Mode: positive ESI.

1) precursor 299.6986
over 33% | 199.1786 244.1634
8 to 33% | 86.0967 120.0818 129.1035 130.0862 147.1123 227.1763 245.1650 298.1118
By mass alone: 86.0967 C5H12N+. No formula scored well. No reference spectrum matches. RT = 1.8 min

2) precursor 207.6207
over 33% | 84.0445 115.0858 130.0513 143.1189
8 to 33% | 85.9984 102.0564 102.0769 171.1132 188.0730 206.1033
No formula scored well. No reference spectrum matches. RT = 1.8 min

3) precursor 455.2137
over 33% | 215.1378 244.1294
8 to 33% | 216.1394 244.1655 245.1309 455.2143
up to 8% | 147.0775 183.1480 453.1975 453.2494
Likely formula C20H30N4O8 ([M+H]+, ion C20H31N4O8+). This scan alone may not settle the call. Estimated probability 0.85. RT = 1.8 min.
Structure candidates for C20H30N4O8 [M+H]+, most likely first: 13% CC(C)C(NC(=O)C1CCCN1C(=O)C(CCC(=O)O)NC(=O)C1CCC(=O)N1)C(=O)O (in silico); 87% other
Peak formulas, by exact mass: 455.2143 precursor; 244.1655 C11H22N3O3+; 244.1294 C10H18N3O4+; 215.1378 C10H19N2O3+; 183.1480 C10H19N2O+; 147.0775 C5H11N2O3+

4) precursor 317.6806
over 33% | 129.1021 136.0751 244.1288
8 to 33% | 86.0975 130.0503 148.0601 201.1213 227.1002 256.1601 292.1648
By mass alone: 86.0975 C5H12N+. No formula scored well. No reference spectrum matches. RT = 1.8 min

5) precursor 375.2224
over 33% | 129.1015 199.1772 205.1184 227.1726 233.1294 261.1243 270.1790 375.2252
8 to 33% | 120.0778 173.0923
Likely formula C16H30N4O6 ([M+H]+, ion C16H31N4O6+). Estimated probability 0.89. RT = 1.9 min.
Peak formulas, by exact mass: 375.2252 precursor; 270.1790 C13H24N3O3+; 261.1243 C14H17N2O3+; 233.1294 C13H17N2O2+; 227.1726 C12H23N2O2+; 205.1184 C8H17N2O4+; 173.0923 C7H13N2O3+; 129.1015 C6H13N2O+

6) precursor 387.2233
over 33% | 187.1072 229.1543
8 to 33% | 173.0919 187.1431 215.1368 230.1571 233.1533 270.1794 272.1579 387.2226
Likely formula C17H30N4O6 ([M+H]+, ion C17H31N4O6+). Estimated probability 0.84. RT = 1.9 min.
Peak formulas, by exact mass: 387.2226 precursor; 272.1579 C12H22N3O4+; 270.1794 C13H24N3O3+; 233.1533 C15H21O2+; 229.1543 C11H21N2O3+; 215.1368 C10H19N2O3+; 187.1431 C9H19N2O2+; 187.1072 C8H15N2O3+; 173.0919 C7H13N2O3+

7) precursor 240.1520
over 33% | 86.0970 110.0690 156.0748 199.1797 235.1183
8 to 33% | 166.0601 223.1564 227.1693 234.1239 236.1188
By mass alone: 86.0970 C5H12N+. No formula scored well. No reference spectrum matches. RT = 2.0 min

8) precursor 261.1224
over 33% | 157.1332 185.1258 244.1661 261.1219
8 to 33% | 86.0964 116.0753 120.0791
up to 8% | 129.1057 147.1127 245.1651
The ion is C14H17N2O3+. This scan alone may not settle the call. RT = 2.0 min

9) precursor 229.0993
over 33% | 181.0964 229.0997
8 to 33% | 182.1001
[M+H]+ of C10H16N2O2S; a weak lead is cyclo(methionylpropyl), CSCCC1NC(=O)C2CCCN2C1=O or something close to it. Estimated probability 0.58. RT = 2.2 min.
Structure candidates for C10H16N2O2S [M+H]+, most likely first: 58% cyclo(methionylpropyl), CSCCC1NC(=O)C2CCCN2C1=O; 42% other
Peak formulas, by exact mass: 229.0997 precursor; 181.0964 C9H13N2O2+

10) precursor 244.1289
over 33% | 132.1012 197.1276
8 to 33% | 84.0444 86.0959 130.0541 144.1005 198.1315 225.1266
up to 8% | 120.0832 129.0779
The ion is C10H18N3O4+. RT = 2.3 min

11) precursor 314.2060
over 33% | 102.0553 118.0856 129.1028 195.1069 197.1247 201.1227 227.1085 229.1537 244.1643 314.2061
Best ion formula, uncertain: C15H28N3O4+. This scan alone may not settle the call. RT = 2.3 min

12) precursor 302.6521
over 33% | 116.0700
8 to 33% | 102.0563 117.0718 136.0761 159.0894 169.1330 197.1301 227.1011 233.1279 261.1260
By mass alone: 102.0563 C4H8NO2+. No formula scored well. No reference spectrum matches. RT = 2.4 min

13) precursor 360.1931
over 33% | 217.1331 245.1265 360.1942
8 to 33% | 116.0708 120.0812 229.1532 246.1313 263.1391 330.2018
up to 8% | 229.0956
[M+H]+ of C19H25N3O4; probably Pro-Phe-Pro, O=C(NC(Cc1ccccc1)C(=O)N1CCCC1C(=O)O)C1CCCN1 or a near isomer. Estimated probability 0.71. RT = 2.4 min.
Structure candidates for C19H25N3O4 [M+H]+, most likely first: 71% Pro-Phe-Pro, O=C(NC(Cc1ccccc1)C(=O)N1CCCC1C(=O)O)C1CCCN1; 8% Phe-Pro-Pro, NC(Cc1ccccc1)C(=O)N1CCCC1C(=O)N1CCCC1C(=O)O; 21% other
Peak formulas, by exact mass: 360.1942 precursor; 263.1391 C14H19N2O3+; 245.1265 C14H17N2O2+; 229.1532 C11H21N2O3+; 229.0956 C13H13N2O2+; 217.1331 C13H17N2O+; 120.0812 C8H10N+; 116.0708 C5H10NO2+

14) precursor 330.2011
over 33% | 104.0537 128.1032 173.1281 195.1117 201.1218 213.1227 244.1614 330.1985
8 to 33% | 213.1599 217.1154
Best ion formula, uncertain: C15H28N3O5+. This scan alone may not settle the call. Estimated probability 0.75. RT = 2.4 min.
Peak formulas, by exact mass: 330.1985 precursor; 217.1154 C9H17N2O4+; 213.1599 C11H21N2O2+; 213.1227 C10H17N2O3+; 201.1218 C9H17N2O3+; 195.1117 C10H15N2O2+; 173.1281 C8H17N2O2+

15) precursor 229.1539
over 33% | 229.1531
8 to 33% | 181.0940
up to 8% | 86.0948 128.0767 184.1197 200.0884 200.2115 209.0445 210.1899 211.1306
Best ion formula, uncertain: C11H21N2O3+. This ion alone may not settle the call. RT = 2.4 min

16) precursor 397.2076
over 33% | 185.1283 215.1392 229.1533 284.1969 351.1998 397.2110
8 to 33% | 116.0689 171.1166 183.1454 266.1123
Likely formula C18H28N4O6 ([M+H]+, ion C18H29N4O6+). Estimated probability 0.84. RT = 2.5 min.
Structure candidates for C18H28N4O6 [M+H]+, most likely first: 6% CCC(C)C(NC(=O)C1CCCN1C(=O)CNC(=O)C1CCC(=O)N1)C(=O)O (in silico); 4% CC(C)CC(NC(=O)C1CCCN1C(=O)CNC(=O)C1CCC(=O)N1)C(=O)O (in silico); 90% other
Peak formulas, by exact mass: 397.2110 precursor; 351.1998 C17H27N4O4+; 284.1969 C14H26N3O3+; 266.1123 C12H16N3O4+; 229.1533 C11H21N2O3+; 215.1392 C10H19N2O3+; 185.1283 C9H17N2O2+; 171.1166 C13H15+

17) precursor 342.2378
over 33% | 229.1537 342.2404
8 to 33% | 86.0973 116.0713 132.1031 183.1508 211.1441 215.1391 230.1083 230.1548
[M+H]+ of C17H31N3O4; probably diprotin A, CCC(C)C(N)C(=O)N1CCCC1C(=O)NC(C(=O)O)C(C)CC or a near isomer. Estimated probability 0.74. RT = 2.6 min.
Structure candidates for C17H31N3O4 [M+H]+, most likely first: 22% diprotin A, CCC(C)C(N)C(=O)N1CCCC1C(=O)NC(C(=O)O)C(C)CC; 78% other
Peak formulas, by exact mass: 342.2404 precursor; 229.1537 C11H21N2O3+; 215.1391 C10H19N2O3+; 211.1441 C11H19N2O2+; 183.1508 C10H19N2O+; 132.1031 C6H14NO2+; 116.0713 C5H10NO2+; 86.0973 C5H12N+

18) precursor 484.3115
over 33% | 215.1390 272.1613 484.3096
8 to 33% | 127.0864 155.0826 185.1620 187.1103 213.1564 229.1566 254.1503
Best ion formula, uncertain: C23H42N5O6+. Estimated probability 0.59. RT = 2.6 min.
Structure candidates for C23H41N5O6 [M+H]+, most likely first: 11% CCC(C)C(N)C(=O)NC(C(=O)NCC(=O)N1CCCC1C(=O)NC(C(=O)O)C(C)C)C(C)C (in silico); 9% CC(C)CC(NC(=O)C(N)C(C)C)C(=O)NCC(=O)N1CCCC1C(=O)NC(C(=O)O)C(C)C; 80% other
Peak formulas, by exact mass: 484.3096 precursor; 272.1613 C12H22N3O4+; 254.1503 C12H20N3O3+; 215.1390 C10H19N2O3+; 187.1103 C13H15O+; 155.0826 C7H11N2O2+; 127.0864 C6H11N2O+

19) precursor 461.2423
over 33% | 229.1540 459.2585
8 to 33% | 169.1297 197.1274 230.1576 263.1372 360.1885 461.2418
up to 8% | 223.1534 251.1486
Likely formula C20H36N4O6S ([M+H]+, ion C20H37N4O6S+). This scan alone may not settle the call. Estimated probability 0.75. RT = 2.7 min.
Structure candidates for C20H36N4O6S [M+H]+, most likely first: 8% CCC(C)C(NC(=O)C1CCCN1C(=O)C(CCSC)NC(=O)C(N)C(C)O)C(=O)O (in silico); 4% CSCCC(NC(=O)C(N)C(C)O)C(=O)N1CCCC1C(=O)NC(CC(C)C)C(=O)O (in silico); 88% other
Peak formulas, by exact mass: 461.2418 precursor; 360.1885 C19H26N3O4+; 229.1540 C11H21N2O3+; 197.1274 C10H17N2O2+

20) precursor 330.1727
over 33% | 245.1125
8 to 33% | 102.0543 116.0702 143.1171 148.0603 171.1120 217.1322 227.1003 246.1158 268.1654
By mass alone: 116.0702 C5H10NO2+, 102.0543 C4H8NO2+. No formula scored well. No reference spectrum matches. RT = 2.7 min

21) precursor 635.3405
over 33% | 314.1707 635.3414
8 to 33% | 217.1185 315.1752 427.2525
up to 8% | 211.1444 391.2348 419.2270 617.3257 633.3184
Likely formula C30H46N6O9 ([M+H]+, ion C30H47N6O9+). Estimated probability 0.90. RT = 2.8 min.
Structure candidates for C30H46N6O9 [M+H]+, most likely first: 13% CC(C)CC(NC(=O)C1CCCN1C(=O)C1CCC(=O)N1)C(=O)N1CCCC1C(=O)N1CCCC1C(=O)NC(C(=O)O)C(C)O (in silico); 3% CCC(C)C(NC(=O)C1CCCN1C(=O)C1CCC(=O)N1)C(=O)N1CCCC1C(=O)N1CCCC1C(=O)NC(C(=O)O)C(C)O (in silico); 84% other
Peak formulas, by exact mass: 635.3414 precursor; 617.3257 C30H45N6O8+; 314.1707 C14H24N3O5+; 211.1444 C11H19N2O2+

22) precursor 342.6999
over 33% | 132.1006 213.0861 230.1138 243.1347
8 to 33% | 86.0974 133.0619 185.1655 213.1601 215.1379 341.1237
By mass alone: 86.0974 C5H12N+. No formula scored well. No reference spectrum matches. RT = 2.8 min

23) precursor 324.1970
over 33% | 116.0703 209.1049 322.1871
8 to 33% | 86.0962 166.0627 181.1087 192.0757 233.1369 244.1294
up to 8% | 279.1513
Neutral losses: C3H9NO2 to 233.1369. By mass alone: 116.0703 C5H10NO2+, 86.0962 C5H12N+. No formula scored well. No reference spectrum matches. RT = 2.8 min

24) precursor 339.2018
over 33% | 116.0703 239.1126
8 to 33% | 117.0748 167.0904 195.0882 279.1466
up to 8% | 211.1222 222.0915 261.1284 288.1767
Best ion formula, uncertain: C16H27N4O4+. Estimated probability 0.77. RT = 2.8 min.
Peak formulas, by exact mass: 279.1466 C13H19N4O3+; 239.1126 C10H15N4O3+; 211.1222 C14H15N2+; 195.0882 C8H11N4O2+; 116.0703 C5H10NO2+

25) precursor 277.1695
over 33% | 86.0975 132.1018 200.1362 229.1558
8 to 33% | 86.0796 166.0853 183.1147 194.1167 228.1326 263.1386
By mass alone: 86.0975 C5H12N+. No formula scored well. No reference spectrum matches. RT = 2.9 min

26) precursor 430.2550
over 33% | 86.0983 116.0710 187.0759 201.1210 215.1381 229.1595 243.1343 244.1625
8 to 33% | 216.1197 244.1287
By mass alone: 116.0710 C5H10NO2+. No formula scored well. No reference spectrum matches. RT = 2.9 min

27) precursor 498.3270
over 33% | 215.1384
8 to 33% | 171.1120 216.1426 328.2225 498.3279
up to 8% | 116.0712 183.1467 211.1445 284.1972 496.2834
Likely formula C24H43N5O6 ([M+H]+, ion C24H44N5O6+). Estimated probability 0.84. RT = 2.9 min.
Peak formulas, by exact mass: 498.3279 precursor; 284.1972 C14H26N3O3+; 215.1384 C10H19N2O3+; 211.1445 C11H19N2O2+; 171.1120 C8H15N2O2+; 116.0712 C5H10NO2+

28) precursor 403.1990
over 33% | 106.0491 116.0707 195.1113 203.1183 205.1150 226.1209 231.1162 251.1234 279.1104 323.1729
By mass alone: 116.0707 C5H10NO2+, 106.0491 C3H8NO3+. No formula scored well. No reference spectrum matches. RT = 3.0 min

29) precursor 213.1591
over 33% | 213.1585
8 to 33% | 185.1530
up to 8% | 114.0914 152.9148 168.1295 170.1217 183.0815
Best ion formula, uncertain: C11H21N2O2+. RT = 3.0 min

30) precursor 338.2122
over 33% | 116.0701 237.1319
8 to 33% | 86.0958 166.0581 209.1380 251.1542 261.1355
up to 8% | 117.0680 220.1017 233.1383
By mass alone: 116.0701 C5H10NO2+, 86.0958 C5H12N+. No formula scored well. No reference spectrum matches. RT = 3.0 min

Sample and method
Source: Staphylococcus epidermidis
Mass spectrometer: maXis
Preparation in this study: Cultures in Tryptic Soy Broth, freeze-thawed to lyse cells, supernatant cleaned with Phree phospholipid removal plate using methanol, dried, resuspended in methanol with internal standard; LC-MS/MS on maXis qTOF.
Extract: methanol
Medium: Tryptic Soy Broth
Material: bacterial culture supernatant extract
Setting: healthy human skin isolate
Data set: Staphylococcus healthy skin isolates
Repository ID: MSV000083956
